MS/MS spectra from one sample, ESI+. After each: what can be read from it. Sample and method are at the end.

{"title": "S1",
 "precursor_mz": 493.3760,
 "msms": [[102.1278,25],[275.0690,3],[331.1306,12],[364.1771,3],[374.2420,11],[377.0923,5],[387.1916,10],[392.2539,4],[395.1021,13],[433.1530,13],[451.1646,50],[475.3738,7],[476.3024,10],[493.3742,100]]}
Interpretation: Small ions: 102.1278 C6H16N+. Eluted at 51 s.

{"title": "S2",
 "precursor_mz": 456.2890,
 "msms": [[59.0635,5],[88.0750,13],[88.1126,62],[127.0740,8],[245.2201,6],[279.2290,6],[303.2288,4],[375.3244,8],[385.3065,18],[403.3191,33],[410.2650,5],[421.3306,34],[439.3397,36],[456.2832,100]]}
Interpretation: Small ions: 88.1126 C5H14N+, 88.0750 C4H10NO+. Eluted at 54 s.

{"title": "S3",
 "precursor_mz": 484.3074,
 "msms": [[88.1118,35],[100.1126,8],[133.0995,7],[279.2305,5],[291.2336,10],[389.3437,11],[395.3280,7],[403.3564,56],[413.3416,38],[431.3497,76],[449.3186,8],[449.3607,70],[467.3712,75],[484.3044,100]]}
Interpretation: Small ions: 100.1126 C6H14N+, 88.1118 C5H14N+. Eluted at 54 s.

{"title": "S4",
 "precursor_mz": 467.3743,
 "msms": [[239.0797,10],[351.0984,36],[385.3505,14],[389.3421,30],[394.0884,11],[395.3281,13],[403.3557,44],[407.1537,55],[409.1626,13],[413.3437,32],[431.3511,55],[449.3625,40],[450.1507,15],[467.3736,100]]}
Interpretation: Tentative composition C28H51O5+. Eluted at 58 s.

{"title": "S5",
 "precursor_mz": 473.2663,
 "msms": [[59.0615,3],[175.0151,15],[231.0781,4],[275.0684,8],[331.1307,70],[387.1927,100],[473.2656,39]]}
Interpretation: Ion formula C22H43NaO7P+; adduct and structure open. Another ion of the same compound would help confirm this. Eluted at 58 s.

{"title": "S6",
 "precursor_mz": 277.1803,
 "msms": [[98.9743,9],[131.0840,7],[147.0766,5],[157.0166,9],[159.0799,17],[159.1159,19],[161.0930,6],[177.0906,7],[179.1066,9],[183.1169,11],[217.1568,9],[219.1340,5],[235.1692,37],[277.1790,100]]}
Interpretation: Ion C17H25O3+, likely [M+H]+ of C17H24O3; structure open. Confidence 0.75. Eluted at 60 s.
Annotated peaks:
- 277.1790: C17H25O3+ (precursor)
- 235.1692: C15H23O2+ (loss of C2H2O)
- 217.1568: C15H21O+ (loss of C2H4O2)
- 183.1169: C14H15+ (loss of C3H10O3)
- 179.1066: C11H15O2+ (loss of C6H10O)
- 177.0906: C11H13O2+ (loss of C6H12O)
- 159.1159: C12H15+ (loss of C5H10O3)
- 159.0799: C11H11O+ (loss of C6H14O2)
- 131.0840: C10H11+ (loss of C7H14O3)

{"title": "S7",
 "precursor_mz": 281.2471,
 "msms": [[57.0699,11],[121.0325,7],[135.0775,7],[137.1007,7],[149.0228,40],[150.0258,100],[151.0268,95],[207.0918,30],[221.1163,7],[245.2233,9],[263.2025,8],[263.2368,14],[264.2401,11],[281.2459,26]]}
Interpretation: Tentative composition C18H33O2+. Another ion of the same compound would help confirm this. Some main peaks are unassigned, so the spectrum may be mixed. Eluted at 60 s.

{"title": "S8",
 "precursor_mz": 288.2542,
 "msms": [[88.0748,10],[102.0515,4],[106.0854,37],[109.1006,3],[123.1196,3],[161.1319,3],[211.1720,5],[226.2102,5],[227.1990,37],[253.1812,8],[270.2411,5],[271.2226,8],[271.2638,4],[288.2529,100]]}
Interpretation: Tentatively Lauryl diethanolamide, CCCCCCCCCCCC(=O)N(CCO)CCO or a related isomer (C16H33NO3, [M+H]+). A better scan would help confirm this. Confidence 0.58. Eluted at 60 s.
Annotated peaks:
- 288.2529: C16H34NO3+ (precursor)
- 270.2411: C16H32NO2+ (loss of H2O)
- 227.1990: C14H27O2+ (loss of C2H7NO)
- 109.1006: C8H13+ (loss of C8H21NO3)
- 106.0854: C4H12NO2+ (loss of C12H22O)
- 88.0748: C4H10NO+
Ranked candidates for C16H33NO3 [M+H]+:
- Lauryl diethanolamide, CCCCCCCCCCCC(=O)N(CCO)CCO: 58%
- CC(C)(C)CC(C)(C(=O)OCCOCCN)C(C)(C)C: 5%
- something else: 37%

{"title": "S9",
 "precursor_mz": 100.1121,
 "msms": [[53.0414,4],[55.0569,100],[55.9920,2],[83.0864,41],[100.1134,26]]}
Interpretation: Ion formula C6H14N+; adduct and structure open. A better scan would help confirm this. Some main peaks are unassigned, so the spectrum may be mixed. Eluted at 62 s.

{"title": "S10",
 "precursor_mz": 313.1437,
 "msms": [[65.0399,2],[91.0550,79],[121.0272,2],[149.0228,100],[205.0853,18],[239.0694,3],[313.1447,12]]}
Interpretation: Tentatively Benzyl butyl phthalate, CCCCOC(=O)c1ccccc1C(=O)OCc1ccccc1 or a related isomer (C19H20O4, [M+H]+). Class: Benzene and substituted derivatives. Confidence 0.58. Eluted at 63 s.
Annotated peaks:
- 313.1447: C19H21O4+ (precursor)
- 205.0853: C12H13O3+ (loss of C7H8O)
- 149.0228: C8H5O3+ (loss of C11H16O)
- 91.0550: C7H7+
Ranked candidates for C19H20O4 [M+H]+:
- Benzyl butyl phthalate, CCCCOC(=O)c1ccccc1C(=O)OCc1ccccc1: 58%
- something else: 42%

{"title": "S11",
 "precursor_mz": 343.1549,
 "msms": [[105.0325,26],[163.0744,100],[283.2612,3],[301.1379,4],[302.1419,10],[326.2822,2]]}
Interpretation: Tentatively Di(propylene glycol) dibenzoate, CC(COCC(C)OC(=O)c1ccccc1)OC(=O)c1ccccc1 (C20H22O5, [M+H]+). Class: Benzene and substituted derivatives. Confidence 0.68. Eluted at 63 s.
Annotated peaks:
- 163.0744: C10H11O2+ (loss of C10H12O3)
- 105.0325: C7H5O+
Ranked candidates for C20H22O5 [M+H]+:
- Di(propylene glycol) dibenzoate, CC(COCC(C)OC(=O)c1ccccc1)OC(=O)c1ccccc1: 68%
- 2-(2-benzoyloxypropoxy)propyl benzoate, CC(COC(=O)c1ccccc1)OCC(C)OC(=O)c1ccccc1: 9%
- 3-(3-benzoyloxypropoxy)propyl benzoate, O=C(OCCCOCCCOC(=O)c1ccccc1)c1ccccc1: 8%
- 2-(1-benzoyloxypropan-2-yloxy)propyl benzoate, CC(COC(=O)c1ccccc1)OC(C)COC(=O)c1ccccc1: 8%
- something else: 7%

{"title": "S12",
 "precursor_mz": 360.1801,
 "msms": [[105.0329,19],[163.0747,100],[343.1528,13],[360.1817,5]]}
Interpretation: Tentatively Di(propylene glycol) dibenzoate, CC(COCC(C)OC(=O)c1ccccc1)OC(=O)c1ccccc1 (C20H22O5, [M+NH4]+). Class: Benzene and substituted derivatives. Confidence 0.62. Eluted at 63 s.
Annotated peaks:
- 360.1817: C20H26NO5+ (precursor)
- 343.1528: C20H23O5+ (loss of NH3)
- 163.0747: C10H11O2+ (loss of C10H15NO3)
- 105.0329: C7H5O+
Ranked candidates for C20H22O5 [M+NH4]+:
- Di(propylene glycol) dibenzoate, CC(COCC(C)OC(=O)c1ccccc1)OC(=O)c1ccccc1: 62%
- 2-(2-benzoyloxypropoxy)propyl benzoate, CC(COC(=O)c1ccccc1)OCC(C)OC(=O)c1ccccc1: 14%
- 2-(1-benzoyloxypropan-2-yloxy)propyl benzoate, CC(COC(=O)c1ccccc1)OC(C)COC(=O)c1ccccc1: 6%
- 3-(3-benzoyloxypropoxy)propyl benzoate, O=C(OCCCOCCCOC(=O)c1ccccc1)c1ccccc1: 4%
- something else: 14%

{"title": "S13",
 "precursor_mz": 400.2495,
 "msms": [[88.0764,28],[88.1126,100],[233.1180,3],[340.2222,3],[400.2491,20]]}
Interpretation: Tentative formulas, best first: C24H34NO4+ (score 0.82, explains 75%). If right, neutral C24H33NO4, [M+H]+. If C24H34NO4+: fragment formulas: 88.1126 C5H14N+, 88.0764 C4H10NO+. Eluted at 64 s.

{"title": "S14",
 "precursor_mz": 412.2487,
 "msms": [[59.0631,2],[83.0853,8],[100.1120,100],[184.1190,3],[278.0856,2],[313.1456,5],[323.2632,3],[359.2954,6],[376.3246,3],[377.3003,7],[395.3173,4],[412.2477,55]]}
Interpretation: Small ions: 100.1120 C6H14N+, 83.0853 C6H11+. Tentative formulas, best first: C25H34NO4+ (score 0.49, explains 48%). Eluted at 64 s.

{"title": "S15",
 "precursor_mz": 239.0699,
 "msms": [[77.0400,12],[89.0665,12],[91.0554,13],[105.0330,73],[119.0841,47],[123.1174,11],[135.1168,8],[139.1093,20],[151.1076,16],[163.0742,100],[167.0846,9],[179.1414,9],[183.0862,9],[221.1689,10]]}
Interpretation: Ion formula C15H11O3+; adduct and structure open. A better scan would help confirm this. Eluted at 65 s.

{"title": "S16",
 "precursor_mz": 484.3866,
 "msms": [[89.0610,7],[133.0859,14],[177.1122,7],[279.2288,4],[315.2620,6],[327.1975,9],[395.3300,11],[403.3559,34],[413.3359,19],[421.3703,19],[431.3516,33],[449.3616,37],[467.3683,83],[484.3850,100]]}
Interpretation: Tentative composition C24H54NO8+. This spectrum alone may not be enough to confirm it. Eluted at 66 s.

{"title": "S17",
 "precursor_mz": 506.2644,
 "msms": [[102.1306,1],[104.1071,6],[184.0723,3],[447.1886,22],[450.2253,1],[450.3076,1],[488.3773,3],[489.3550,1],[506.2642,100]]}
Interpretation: Probably LPC 14:0, C22H46NO7P, as [M+K]+. Confidence 0.89. Eluted at 66 s.
Annotated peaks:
- 506.2642: C22H46KNO7P+ (precursor)
- 447.1886: C19H37KO7P+ (loss of C3H9N)
- 104.1071: C5H14NO+

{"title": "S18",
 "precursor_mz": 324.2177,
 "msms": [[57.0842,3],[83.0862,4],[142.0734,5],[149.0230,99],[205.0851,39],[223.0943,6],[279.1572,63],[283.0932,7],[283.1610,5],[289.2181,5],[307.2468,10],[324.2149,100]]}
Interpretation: Ion formula C18H30NO4+; adduct and structure open. A better scan would help confirm this. Confidence 0.93. Eluted at 68 s.
Annotated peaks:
- 324.2149: C18H30NO4+ (precursor)
- 279.1572: C16H23O4+ (loss of C2H7N)
- 223.0943: C12H15O4+ (loss of C6H15N)
- 149.0230: C8H5O3+ (loss of C10H25NO)
Ranked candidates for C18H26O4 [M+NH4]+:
- Dipentyl phthalate, CCCCCOC(=O)c1ccccc1C(=O)OCCCCC: 30%
- something else: 70%

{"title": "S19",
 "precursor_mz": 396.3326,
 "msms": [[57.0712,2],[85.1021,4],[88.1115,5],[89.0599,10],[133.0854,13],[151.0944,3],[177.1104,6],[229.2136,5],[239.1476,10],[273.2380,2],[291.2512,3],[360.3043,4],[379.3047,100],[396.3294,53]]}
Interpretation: Tentatively 2-[2-[2-[2-(2-decoxyethoxy)ethoxy]ethoxy]ethoxy]ethanol, CCCCCCCCCCOCCOCCOCCOCCOCCO or a related isomer (C20H42O6, [M+NH4]+). Class: Organooxygen compounds. Confidence 0.50. Eluted at 69 s.
Annotated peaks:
- 396.3294: C20H46NO6+ (precursor)
- 379.3047: C20H43O6+ (loss of NH3)
- 239.1476: C10H23O6+ (loss of C10H23N)
- 177.1104: C8H17O4+
- 133.0854: C6H13O3+
- 89.0599: C4H9O2+
- 85.1021: C6H13+
Ranked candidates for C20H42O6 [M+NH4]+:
- 2-[2-[2-[2-(2-decoxyethoxy)ethoxy]ethoxy]ethoxy]ethanol, CCCCCCCCCCOCCOCCOCCOCCOCCO: 35%
- CC(C)CCCCCCCOCCOCCOCCOCCOCCO: 11%
- CCCCCCC(C)CCOCCOCCOCCOCCOCCO: 5%
- CCCCC(C)CCCCOCCOCCOCCOCCOCCO: 5%
- CCCCCCCC(C)COCCOCCOCCOCCOCCO: 5%
- something else: 39%

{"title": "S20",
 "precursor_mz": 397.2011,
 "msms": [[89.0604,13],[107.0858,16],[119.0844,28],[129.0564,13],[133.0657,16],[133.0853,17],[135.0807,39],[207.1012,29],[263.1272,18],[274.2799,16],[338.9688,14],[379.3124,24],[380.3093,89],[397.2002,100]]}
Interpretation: Tentative composition C24H29O5+. A better scan would help confirm this. Eluted at 70 s.

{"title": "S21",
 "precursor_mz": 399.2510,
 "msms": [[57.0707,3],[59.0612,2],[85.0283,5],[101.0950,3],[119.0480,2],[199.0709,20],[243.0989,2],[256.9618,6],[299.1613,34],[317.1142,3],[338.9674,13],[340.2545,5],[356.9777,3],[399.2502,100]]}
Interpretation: [M+H]+ of C18H39O7P: Tri(butoxyethyl)phosphate, CCCCOCCOP(=O)(OCCOCCCC)OCCOCCCC. Eluted at 70 s.

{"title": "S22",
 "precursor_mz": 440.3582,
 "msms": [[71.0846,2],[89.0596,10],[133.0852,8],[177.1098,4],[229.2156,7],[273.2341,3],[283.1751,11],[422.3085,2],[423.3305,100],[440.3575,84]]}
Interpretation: Tentatively CCCCCCCCCCOCCOCCOCCOCCOCCOCCO or a related isomer (C22H46O7, [M+NH4]+). Class: Organooxygen compounds. Confidence 0.54. Eluted at 71 s.
Annotated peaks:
- 440.3575: C22H50NO7+ (precursor)
- 423.3305: C22H47O7+ (loss of NH3)
- 283.1751: C12H27O7+ (loss of C10H23N)
- 229.2156: C14H29O2+
- 133.0852: C6H13O3+
- 89.0596: C4H9O2+
Ranked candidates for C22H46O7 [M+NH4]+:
- CCCCCCCCCCOCCOCCOCCOCCOCCOCCO: 54%
- CCCCCC(CCC)COCCOCCOCCOCCOCCOCCO: 4%
- CCCCCCCC(C)COCCOCCOCCOCCOCCOCCO: 4%
- CC(C)CCCCCCCOCCOCCOCCOCCOCCOCCO: 3%
- something else: 35%

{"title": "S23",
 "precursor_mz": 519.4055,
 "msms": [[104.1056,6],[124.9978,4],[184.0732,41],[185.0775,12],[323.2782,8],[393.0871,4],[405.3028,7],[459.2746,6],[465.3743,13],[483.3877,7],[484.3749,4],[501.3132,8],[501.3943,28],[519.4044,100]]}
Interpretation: Losses from the precursor: H2O to 501.3943. Small ions: 104.1056 C5H14NO+. Possible markers: 104.1056 (choline). Eluted at 73 s.

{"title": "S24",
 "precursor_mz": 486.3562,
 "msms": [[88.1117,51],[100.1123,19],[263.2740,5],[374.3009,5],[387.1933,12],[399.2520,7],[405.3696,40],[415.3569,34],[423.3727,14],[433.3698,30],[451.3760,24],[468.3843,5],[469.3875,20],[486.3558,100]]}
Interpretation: Small ions: 100.1123 C6H14N+, 88.1117 C5H14N+. Eluted at 76 s.

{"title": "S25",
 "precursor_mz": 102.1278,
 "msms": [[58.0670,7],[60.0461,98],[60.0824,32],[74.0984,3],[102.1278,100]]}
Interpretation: Tentative composition C6H16N+. Eluted at 78 s.

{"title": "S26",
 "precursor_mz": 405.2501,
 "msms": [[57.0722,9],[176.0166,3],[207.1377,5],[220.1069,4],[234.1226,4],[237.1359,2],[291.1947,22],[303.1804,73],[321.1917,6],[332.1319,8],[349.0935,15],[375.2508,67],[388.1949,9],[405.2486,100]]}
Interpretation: Ion C21H33N4O4+, likely [M+H]+ of C21H32N4O4; structure open. Eluted at 78 s.

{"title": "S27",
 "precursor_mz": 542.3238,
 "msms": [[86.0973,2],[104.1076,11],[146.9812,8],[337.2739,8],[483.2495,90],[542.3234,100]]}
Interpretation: Ion C26H50NNaO7P+, likely [M+Na]+ of C26H50NO7P; structure open. Class: Glycerophospholipids. Confidence 0.97. Eluted at 79 s.
Annotated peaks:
- 542.3234: C26H50NNaO7P+ (precursor)
- 483.2495: C23H41NaO7P+ (loss of C3H9N)
- 337.2739: C21H37O3+
- 146.9812: C2H5NaO4P+
- 104.1076: C5H14NO+

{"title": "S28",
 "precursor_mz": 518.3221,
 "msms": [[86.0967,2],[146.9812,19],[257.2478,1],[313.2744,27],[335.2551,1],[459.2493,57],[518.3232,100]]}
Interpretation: Tentatively the lipid LPC 16:0 (C24H50NO7P, [M+Na]+). Confidence 0.64. Eluted at 88 s.
Annotated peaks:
- 518.3232: C24H50NNaO7P+ (precursor)
- 459.2493: C21H41NaO7P+ (loss of C3H9N)
- 313.2744: C19H37O3+
- 146.9812: C2H5NaO4P+

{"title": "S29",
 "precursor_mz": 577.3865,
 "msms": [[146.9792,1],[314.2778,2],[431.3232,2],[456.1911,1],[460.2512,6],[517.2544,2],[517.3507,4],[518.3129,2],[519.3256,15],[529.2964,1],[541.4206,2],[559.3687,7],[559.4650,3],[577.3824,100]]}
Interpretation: Losses from the precursor: C3H9N to 518.3129, C6H10O4 to 431.3232. Eluted at 92 s.

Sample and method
Species: Homo sapiens
Preparation in this study: Serum lipid extraction.
Material: serum
Clinical group: benign multiple sclerosis
Method: LC-QTOF positive mode
Title: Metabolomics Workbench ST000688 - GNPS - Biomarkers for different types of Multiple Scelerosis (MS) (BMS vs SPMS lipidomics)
Tags: Metabolomics Workbench, ST000688, MS analysis
Accession: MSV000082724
